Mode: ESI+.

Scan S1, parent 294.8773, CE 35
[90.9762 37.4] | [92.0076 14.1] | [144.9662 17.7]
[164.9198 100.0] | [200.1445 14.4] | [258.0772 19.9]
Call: Likely inorganic or metal-containing ion. tR 12.4 min.

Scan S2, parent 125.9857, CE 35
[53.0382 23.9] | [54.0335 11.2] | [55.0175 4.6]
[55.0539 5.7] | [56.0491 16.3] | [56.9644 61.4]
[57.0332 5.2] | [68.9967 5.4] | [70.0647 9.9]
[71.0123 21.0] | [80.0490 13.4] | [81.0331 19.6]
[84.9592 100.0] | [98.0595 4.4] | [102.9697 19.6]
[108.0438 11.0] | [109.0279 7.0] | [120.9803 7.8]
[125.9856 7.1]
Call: Probably not a sample metabolite as such: calcium adduct ion, CaC3H4NO2+. The spectrum may be mixed. tR 12.4 min.

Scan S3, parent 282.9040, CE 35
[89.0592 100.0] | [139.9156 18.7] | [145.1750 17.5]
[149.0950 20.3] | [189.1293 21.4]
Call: No confident formula. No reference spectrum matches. The spectrum may be mixed. tR 12.4 min.

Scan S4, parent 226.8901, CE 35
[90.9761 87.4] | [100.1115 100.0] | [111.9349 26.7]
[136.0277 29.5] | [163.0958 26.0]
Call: Likely inorganic or metal-containing ion. A better scan would help confirm this. The spectrum may be mixed. tR 12.4 min.

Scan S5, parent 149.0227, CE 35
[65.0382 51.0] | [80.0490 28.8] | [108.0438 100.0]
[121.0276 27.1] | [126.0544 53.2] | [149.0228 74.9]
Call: Ion formula probably C8H5O3+. The spectrum may be mixed. tR 12.4 min.

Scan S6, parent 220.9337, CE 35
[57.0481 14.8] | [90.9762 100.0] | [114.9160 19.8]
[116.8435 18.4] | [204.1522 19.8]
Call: Likely inorganic or metal-containing ion. tR 12.4 min.

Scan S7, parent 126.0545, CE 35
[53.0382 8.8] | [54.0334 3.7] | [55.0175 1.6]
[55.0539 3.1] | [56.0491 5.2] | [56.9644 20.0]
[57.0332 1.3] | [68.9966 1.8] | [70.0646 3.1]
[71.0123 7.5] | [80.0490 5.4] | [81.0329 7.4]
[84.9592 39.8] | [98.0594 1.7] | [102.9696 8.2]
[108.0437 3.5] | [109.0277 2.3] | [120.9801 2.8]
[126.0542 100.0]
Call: C6H8NO2+; most likely C6H7NO2 as [M+H]+. No structure assigned. tR 12.4 min.

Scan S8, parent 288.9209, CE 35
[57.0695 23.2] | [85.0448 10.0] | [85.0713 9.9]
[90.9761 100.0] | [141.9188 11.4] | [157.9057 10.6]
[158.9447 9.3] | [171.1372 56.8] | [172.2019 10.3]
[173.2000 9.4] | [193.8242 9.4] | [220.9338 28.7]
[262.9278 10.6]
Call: No confident formula. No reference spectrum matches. tR 12.4 min.

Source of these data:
Species: Homo sapiens
Instrument: Obitrap ID-X Tribrid
Material: tibial bone
Method: HILIC, positive ESI, metabolomics
Clinical group: deceased body donor
Time: 834 days post-mortem
Decomposition stage: Skeletonised
Title: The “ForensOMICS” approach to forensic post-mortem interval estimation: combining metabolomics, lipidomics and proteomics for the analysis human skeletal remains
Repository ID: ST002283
